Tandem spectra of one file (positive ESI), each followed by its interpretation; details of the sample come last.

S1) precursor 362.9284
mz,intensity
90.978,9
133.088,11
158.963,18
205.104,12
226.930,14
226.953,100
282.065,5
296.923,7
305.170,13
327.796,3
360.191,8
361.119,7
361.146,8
Reads as inorganic or metal-containing ion. A better scan would help confirm this. Retention 9.9 min.

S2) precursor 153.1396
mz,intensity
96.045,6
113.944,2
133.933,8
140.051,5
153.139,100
Ion formula probably C9H17N2+. A better scan would help confirm this. Retention 9.9 min.

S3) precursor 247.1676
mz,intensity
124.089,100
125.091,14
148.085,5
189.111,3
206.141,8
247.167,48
Composition C12H19N6+; not identified further. A better scan would help confirm this. Some main peaks are unassigned, so the spectrum may be mixed. Retention 10.0 min.

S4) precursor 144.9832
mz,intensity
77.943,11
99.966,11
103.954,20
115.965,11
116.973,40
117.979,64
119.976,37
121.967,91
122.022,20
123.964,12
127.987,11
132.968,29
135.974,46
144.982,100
Reads as inorganic or metal-containing ion. Retention 10.0 min.

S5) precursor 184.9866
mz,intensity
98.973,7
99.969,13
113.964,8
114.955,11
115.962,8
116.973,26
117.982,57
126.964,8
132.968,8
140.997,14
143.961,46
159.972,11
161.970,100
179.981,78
Reads as inorganic or metal-containing ion. Retention 10.0 min.

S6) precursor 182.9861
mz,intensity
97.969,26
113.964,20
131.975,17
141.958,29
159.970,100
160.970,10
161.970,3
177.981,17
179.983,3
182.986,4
Reads as inorganic or metal-containing ion. Retention 10.0 min.

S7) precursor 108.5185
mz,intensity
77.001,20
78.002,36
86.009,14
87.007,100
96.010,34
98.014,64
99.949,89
Reads as inorganic or metal-containing ion. A better scan would help confirm this. Retention 10.0 min.

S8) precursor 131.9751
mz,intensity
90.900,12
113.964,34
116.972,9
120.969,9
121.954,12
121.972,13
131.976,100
Reads as inorganic or metal-containing ion. Retention 10.0 min.

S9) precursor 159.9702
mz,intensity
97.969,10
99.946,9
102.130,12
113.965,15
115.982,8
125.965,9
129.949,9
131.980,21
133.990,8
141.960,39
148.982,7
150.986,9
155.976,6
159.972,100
Neutral losses: H2O to 141.960, CH2O2 to 113.965. Retention 10.0 min.

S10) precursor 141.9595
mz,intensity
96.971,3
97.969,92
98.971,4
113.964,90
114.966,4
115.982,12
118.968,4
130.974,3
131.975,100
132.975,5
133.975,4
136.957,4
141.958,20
Reads as inorganic or metal-containing ion. Retention 10.0 min.

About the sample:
Species: Homo sapiens
Instrument: maXis
Preparation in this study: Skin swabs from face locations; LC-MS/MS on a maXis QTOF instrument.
Sample metadata: material: facial skin swab; time: end of washout, week 4; treatment: no cleanser (washout, water only)
Project: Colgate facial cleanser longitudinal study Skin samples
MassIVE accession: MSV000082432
